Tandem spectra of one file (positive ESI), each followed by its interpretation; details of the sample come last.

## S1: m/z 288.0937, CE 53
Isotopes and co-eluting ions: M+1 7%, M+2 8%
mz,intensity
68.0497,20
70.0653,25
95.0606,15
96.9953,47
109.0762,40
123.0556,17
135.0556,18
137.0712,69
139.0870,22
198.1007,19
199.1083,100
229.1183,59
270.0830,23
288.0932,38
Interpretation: Precursor loses H2O to 270.0830. Low-mass fragments fit 95.0606 C5H7N2+, 70.0653 C4H8N+, 68.0497 C4H6N+. No formula scored well. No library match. Elutes at 1317 s.

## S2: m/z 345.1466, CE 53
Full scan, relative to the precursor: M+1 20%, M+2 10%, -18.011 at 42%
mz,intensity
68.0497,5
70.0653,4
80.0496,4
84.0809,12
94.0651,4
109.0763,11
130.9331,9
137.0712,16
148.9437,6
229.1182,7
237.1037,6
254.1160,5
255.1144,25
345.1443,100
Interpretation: Low-mass fragments fit 137.0712 C7H9N2O+, 109.0763 C6H9N2+, 94.0651 C6H8N+, 84.0809 C5H10N+, 80.0496 C5H6N+, 70.0653 C4H8N+, 68.0497 C4H6N+. No formula scored well. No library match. Elutes at 1318 s.

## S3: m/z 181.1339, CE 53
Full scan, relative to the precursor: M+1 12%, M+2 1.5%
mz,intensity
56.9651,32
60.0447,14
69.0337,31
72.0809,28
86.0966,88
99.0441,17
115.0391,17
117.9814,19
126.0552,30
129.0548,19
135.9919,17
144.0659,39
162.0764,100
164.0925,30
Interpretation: Tentative composition C10H17N2O+. The call may need more than this one scan. Much of the strong signal is not assigned to this ion. Elutes at 1319 s.

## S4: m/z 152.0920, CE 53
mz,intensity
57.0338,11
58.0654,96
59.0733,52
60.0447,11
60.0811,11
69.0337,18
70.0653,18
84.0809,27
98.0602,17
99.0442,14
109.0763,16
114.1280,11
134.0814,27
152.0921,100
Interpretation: C5H14NO4+; most likely C5H13NO4 as [M+H]+. No structure assigned. The spectrum may be mixed. Elutes at 1319 s.
Assigned peaks: 57.0338: C3H5O+; 58.0654: C3H8N+; 60.0447: C2H6NO+; 60.0811: C3H10N+; 69.0337: C4H5O+; 70.0653: C4H8N+; 98.0602: C5H8NO+; 99.0442: C5H7O2+; 134.0814: C5H12NO3+; 152.0921: precursor
Possible structures for C5H13NO4 [M+H]+ (probability): 1-amino-1-deoxy-d-arabinitol, NCC(O)C(O)C(O)CO, p=26%; other, p=74%

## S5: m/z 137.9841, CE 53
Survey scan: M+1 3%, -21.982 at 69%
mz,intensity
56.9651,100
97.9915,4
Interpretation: Reads as inorganic or metal-containing ion. Elutes at 1320 s.

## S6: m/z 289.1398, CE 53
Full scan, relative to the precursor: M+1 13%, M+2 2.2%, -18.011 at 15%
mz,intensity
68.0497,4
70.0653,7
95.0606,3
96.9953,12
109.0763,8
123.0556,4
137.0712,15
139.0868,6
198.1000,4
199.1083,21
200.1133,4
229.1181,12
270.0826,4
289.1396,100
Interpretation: Tentative composition C12H21N2O6+. Elutes at 1320 s.
Assigned peaks: 68.0497: C4H6N+; 70.0653: C4H8N+; 95.0606: C5H7N2+; 109.0763: C6H9N2+; 123.0556: C6H7N2O+; 137.0712: C7H9N2O+; 139.0868: C7H11N2O+; 198.1000: C9H14N2O3+•; 199.1083: C9H15N2O3+; 229.1181: C10H17N2O4+; 289.1396: precursor

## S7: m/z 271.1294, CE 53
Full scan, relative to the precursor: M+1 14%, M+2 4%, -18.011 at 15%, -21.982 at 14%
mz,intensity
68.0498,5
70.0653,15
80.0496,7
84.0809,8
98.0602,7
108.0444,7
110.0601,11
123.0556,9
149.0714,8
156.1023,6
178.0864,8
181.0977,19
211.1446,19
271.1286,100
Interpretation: Tentative composition C12H19N2O5+. Elutes at 1320 s.
Assigned peaks: 68.0498: C4H6N+; 70.0653: C4H8N+; 80.0496: C5H6N+; 84.0809: C5H10N+; 98.0602: C5H8NO+; 108.0444: C6H6NO+; 110.0601: C6H8NO+; 123.0556: C6H7N2O+; 149.0714: C8H9N2O+; 156.1023: C8H14NO2+; 178.0864: C10H12NO2+; 181.0977: C9H13N2O2+; 271.1286: precursor

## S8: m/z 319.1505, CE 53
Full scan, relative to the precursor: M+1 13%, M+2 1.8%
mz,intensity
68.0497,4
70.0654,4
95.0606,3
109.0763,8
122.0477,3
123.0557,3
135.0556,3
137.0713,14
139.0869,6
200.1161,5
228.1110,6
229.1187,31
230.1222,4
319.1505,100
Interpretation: Tentative composition C13H23N2O7+. Elutes at 1321 s.
Assigned peaks: 68.0497: C4H6N+; 70.0654: C4H8N+; 95.0606: C5H7N2+; 109.0763: C6H9N2+; 122.0477: C6H6N2O+•; 123.0557: C6H7N2O+; 135.0556: C7H7N2O+; 137.0713: C7H9N2O+; 139.0869: C7H11N2O+; 228.1110: C10H16N2O4+•; 229.1187: C10H17N2O4+; 319.1505: precursor

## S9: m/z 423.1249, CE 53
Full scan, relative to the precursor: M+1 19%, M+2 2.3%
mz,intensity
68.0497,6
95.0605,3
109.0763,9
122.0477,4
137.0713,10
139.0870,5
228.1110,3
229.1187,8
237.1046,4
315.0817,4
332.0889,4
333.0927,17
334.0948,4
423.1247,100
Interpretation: Low-mass fragments fit 139.0870 C7H11N2O+, 137.0713 C7H9N2O+, 109.0763 C6H9N2+, 95.0605 C5H7N2+, 68.0497 C4H6N+. No formula scored well. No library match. Elutes at 1322 s.

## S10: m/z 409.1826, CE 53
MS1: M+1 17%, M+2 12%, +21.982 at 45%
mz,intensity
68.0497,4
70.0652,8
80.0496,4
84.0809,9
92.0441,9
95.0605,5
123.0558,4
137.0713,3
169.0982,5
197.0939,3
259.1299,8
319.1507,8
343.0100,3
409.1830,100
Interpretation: Low-mass fragments fit 137.0713 C7H9N2O+, 123.0558 C6H7N2O+, 95.0605 C5H7N2+, 84.0809 C5H10N+, 80.0496 C5H6N+, 70.0652 C4H8N+, 68.0497 C4H6N+. No formula scored well. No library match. Elutes at 1322 s.

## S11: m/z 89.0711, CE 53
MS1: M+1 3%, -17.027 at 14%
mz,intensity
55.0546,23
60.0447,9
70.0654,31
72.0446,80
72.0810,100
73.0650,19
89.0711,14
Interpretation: C3H9N2O+; most likely C3H8N2O as [M+H]+. No structure assigned. Much of the strong signal is not assigned to this ion. Elutes at 1323 s.

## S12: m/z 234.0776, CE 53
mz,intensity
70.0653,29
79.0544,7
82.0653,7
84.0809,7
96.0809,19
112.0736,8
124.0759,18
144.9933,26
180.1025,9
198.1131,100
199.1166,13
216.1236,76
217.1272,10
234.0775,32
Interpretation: Tentative composition C7H17NNaO4S+. The call may need more than this one scan. Much of the strong signal is not assigned to this ion. The spectrum may be mixed. Elutes at 1324 s.

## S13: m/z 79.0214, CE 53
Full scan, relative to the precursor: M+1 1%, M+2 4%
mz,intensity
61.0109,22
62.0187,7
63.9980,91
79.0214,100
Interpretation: Best structure, with high confidence: Dimethyl sulfoxide, C[S+](C)[O-] (C2H6OS, [M+H]+). Elutes at 1326 s.
Assigned peaks: 61.0109: C2H5S+; 79.0214: precursor
Possible structures for C2H6OS [M+H]+ (probability): Dimethyl sulfoxide, C[S+](C)[O-], p=90%; other, p=10%

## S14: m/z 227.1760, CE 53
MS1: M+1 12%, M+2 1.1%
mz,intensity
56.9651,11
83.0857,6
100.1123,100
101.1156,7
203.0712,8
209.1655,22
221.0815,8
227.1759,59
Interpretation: C12H23N2O2+; most likely C12H22N2O2 as [M+H]+. No structure assigned. Elutes at 1327 s.
Assigned peaks: 83.0857: C6H11+; 100.1123: C6H14N+; 209.1655: C12H21N2O+; 227.1759: precursor
Possible structures for C12H22N2O2 [M+H]+ (probability): 1,8-diazacyclotetradecane-2,7-dione, O=C1CCCCC(=O)NCCCCCCN1, p=25%; other, p=75%

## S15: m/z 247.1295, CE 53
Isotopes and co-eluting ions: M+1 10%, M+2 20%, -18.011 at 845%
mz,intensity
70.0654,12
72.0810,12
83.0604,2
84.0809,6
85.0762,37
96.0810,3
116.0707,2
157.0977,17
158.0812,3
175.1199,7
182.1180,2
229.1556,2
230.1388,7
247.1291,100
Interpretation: Tentative composition C10H19N2O5+. Elutes at 1328 s.
Assigned peaks: 70.0654: C4H8N+; 72.0810: C4H10N+; 83.0604: C4H7N2+; 84.0809: C5H10N+; 85.0762: C4H9N2+; 96.0810: C6H10N+; 116.0707: C5H10NO2+; 157.0977: C7H13N2O2+; 158.0812: C7H12NO3+; 247.1291: precursor

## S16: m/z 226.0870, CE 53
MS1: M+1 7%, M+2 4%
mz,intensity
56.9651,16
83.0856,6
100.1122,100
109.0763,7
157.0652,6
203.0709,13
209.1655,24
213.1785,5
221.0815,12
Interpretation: Low-mass fragments fit 109.0763 C6H9N2+. No formula scored well. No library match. Elutes at 1328 s.

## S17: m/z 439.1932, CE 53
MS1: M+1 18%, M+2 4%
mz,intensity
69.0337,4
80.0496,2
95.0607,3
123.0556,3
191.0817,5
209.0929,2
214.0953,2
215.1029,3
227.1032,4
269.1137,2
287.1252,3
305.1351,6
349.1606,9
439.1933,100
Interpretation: Candidate ion formulas, none certain: C17H31N2O11+, score 0.82. Top candidate: [M+H]+ of C17H30N2O11. Assuming C17H31N2O11+: main product ions: 349.1606 C14H25N2O8+, 305.1351 C12H21N2O7+, 287.1252 C12H19N2O6+, 227.1032 C10H15N2O4+, 215.1029 C9H15N2O4+, 209.0929 C10H13N2O3+, 191.0817 C10H11N2O2+, 123.0556 C6H7N2O+, 95.0607 C5H7N2+, 80.0496 C5H6N+, 69.0337 C4H5O+. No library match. Elutes at 1329 s.

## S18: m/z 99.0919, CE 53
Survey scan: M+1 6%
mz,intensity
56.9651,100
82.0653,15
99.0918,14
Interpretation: Tentative composition C5H11N2+. The call may need more than this one scan. Much of the strong signal is not assigned to this ion. Elutes at 1331 s.

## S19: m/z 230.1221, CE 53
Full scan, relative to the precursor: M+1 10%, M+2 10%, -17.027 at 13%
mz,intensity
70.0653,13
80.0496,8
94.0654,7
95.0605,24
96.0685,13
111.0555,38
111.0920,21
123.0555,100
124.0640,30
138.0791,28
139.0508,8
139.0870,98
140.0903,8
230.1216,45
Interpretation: C10H17N2O4+; most likely C10H16N2O4 as [M+H]+. No structure assigned. The selected precursor is its M+1 isotope peak. Elutes at 1335 s.

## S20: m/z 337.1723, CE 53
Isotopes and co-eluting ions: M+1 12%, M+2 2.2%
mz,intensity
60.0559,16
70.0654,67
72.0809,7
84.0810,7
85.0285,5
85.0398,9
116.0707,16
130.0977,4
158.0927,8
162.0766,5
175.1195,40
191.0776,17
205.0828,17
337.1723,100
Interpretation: C12H25N4O7+; most likely C12H24N4O7 as [M+H]+. No structure assigned. Elutes at 1335 s.
Assigned peaks: 70.0654: C4H8N+; 72.0809: C4H10N+; 84.0810: C5H10N+; 85.0285: C4H5O2+; 85.0398: C3H5N2O+; 116.0707: C5H10NO2+; 130.0977: C5H12N3O+; 158.0927: C6H12N3O2+; 162.0766: C6H12NO4+; 175.1195: C6H15N4O2+; 191.0776: C5H11N4O4+; 205.0828: C7H13N2O5+; 337.1723: precursor

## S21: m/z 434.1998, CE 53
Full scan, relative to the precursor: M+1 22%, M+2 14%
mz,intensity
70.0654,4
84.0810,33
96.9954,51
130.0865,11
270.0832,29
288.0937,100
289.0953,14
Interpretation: Low-mass fragments fit 130.0865 C6H12NO2+, 84.0810 C5H10N+. No formula scored well. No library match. Elutes at 1336 s.

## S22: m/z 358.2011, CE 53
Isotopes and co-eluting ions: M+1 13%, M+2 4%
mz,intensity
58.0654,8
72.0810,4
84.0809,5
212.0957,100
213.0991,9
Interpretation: Low-mass fragments fit 58.0654 C3H8N+. No formula scored well. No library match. Elutes at 1339 s.

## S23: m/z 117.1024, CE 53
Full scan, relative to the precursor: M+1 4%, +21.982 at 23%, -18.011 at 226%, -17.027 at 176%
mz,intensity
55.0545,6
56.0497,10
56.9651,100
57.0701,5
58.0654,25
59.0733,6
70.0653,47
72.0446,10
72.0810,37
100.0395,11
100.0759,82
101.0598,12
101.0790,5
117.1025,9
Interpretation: Ion formula C5H13N2O+; adduct and structure open. Elutes at 1341 s.
Assigned peaks: 55.0545: C4H7+; 56.0497: C3H6N+; 57.0701: C4H9+; 58.0654: C3H8N+; 70.0653: C4H8N+; 72.0446: C3H6NO+; 72.0810: C4H10N+; 100.0759: C5H10NO+; 117.1025: precursor
Possible structures for C5H12N2O [M+H]+ (probability): N-monoacetylalkane-alpha,omega-diamine, CC(=O)NCCCN, p=10%; other, p=90%

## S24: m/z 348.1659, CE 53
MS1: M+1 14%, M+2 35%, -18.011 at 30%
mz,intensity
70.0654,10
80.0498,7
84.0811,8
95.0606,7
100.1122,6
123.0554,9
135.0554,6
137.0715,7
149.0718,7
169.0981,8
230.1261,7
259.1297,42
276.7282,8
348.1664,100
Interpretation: Low-mass fragments fit 137.0715 C7H9N2O+, 123.0554 C6H7N2O+, 100.1122 C6H14N+, 95.0606 C5H7N2+, 84.0811 C5H10N+, 80.0498 C5H6N+, 70.0654 C4H8N+. No formula scored well. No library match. Elutes at 1343 s.

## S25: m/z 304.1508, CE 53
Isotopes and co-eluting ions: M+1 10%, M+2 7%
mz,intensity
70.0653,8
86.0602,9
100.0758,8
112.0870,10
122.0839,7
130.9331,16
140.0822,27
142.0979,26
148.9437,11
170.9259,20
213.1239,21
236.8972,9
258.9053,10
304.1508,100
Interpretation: Precursor loses C6H10O5 to 142.0979. Candidate ion formulas, none certain: C12H22N3O6+, score 0.77. Top candidate: [M+H]+ of C12H21N3O6. Assuming C12H22N3O6+: main product ions: 213.1239 C10H17N2O3+, 142.0979 C6H12N3O+, 140.0822 C6H10N3O+, 112.0870 C5H10N3+, 100.0758 C5H10NO+, 86.0602 C4H8NO+, 70.0653 C4H8N+. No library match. Elutes at 1345 s.

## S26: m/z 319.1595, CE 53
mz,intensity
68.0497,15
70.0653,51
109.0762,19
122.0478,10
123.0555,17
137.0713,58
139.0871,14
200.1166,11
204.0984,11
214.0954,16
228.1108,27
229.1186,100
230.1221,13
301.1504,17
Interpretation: Low-mass fragments fit 139.0871 C7H11N2O+, 137.0713 C7H9N2O+, 123.0555 C6H7N2O+, 109.0762 C6H9N2+, 70.0653 C4H8N+, 68.0497 C4H6N+. No formula scored well. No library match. The spectrum may be mixed. Elutes at 1346 s.

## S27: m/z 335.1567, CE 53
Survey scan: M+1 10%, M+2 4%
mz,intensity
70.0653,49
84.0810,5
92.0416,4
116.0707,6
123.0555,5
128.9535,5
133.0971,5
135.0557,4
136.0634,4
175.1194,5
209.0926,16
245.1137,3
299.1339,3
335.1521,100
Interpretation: Candidate ion formulas, none certain: C12H23N4O7+, score 0.89. Top candidate: [M+H]+ of C12H22N4O7. Assuming C12H23N4O7+: assigned ions: 245.1137 C10H17N2O5+, 209.0926 C10H13N2O3+, 175.1194 C6H15N4O2+, 135.0557 C7H7N2O+, 133.0971 C5H13N2O2+, 123.0555 C6H7N2O+, 116.0707 C5H10NO2+, 84.0810 C5H10N+, 70.0653 C4H8N+. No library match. Elutes at 1346 s.

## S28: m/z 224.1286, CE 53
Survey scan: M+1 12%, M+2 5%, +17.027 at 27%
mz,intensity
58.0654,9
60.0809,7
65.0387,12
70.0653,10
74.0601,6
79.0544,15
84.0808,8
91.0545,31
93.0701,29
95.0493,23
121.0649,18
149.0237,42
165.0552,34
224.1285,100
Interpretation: Ion formula C12H18NO3+; adduct and structure open. Elutes at 1349 s.
Assigned peaks: 58.0654: C3H8N+; 60.0809: C3H10N+; 65.0387: C5H5+; 70.0653: C4H8N+; 74.0601: C3H8NO+; 79.0544: C6H7+; 84.0808: C5H10N+; 91.0545: C7H7+; 93.0701: C7H9+; 95.0493: C6H7O+; 121.0649: C8H9O+; 165.0552: C9H9O3+; 224.1285: precursor

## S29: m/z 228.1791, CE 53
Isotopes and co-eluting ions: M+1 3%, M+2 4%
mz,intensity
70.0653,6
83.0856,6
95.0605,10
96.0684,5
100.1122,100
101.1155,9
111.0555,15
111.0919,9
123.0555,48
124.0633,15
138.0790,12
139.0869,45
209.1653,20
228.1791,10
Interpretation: Low-mass fragments fit 100.1122 C6H14N+, 83.0856 C6H11+, 70.0653 C4H8N+. No formula scored well. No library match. Elutes at 1349 s.

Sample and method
Organism listed for the study: Mus musculus
Mass spectrometer: Thermo Q Exactive Orbitrap
Sample: material: Feces; chromatography: HILIC; Merck SeQuant ZIC-pHILIC (150 x 2.1mm,5um)
Study: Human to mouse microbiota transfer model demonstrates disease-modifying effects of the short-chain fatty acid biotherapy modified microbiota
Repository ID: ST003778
